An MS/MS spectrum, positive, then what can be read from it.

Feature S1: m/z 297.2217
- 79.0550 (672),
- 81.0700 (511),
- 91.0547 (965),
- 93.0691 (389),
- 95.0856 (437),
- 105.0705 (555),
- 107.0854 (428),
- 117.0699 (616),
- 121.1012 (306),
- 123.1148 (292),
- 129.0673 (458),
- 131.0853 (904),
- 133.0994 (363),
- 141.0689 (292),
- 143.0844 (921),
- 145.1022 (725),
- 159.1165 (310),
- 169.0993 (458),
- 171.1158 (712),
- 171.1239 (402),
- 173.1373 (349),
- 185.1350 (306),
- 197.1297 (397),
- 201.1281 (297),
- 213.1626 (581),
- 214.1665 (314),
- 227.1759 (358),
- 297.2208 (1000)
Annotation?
Best ion formula, uncertain: C21H29O+. RT 9.0 min.

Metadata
Source: Dictyotales
MS platform: UHPLC-ESI-MS qTof
Study design: Metabolomic profiles of a worldwide collection of brown algae of the order Dictyotales were acquired to link chemistry to phylogeny and environment. Runs are individual algal specimens plus methanol blanks.
Preparation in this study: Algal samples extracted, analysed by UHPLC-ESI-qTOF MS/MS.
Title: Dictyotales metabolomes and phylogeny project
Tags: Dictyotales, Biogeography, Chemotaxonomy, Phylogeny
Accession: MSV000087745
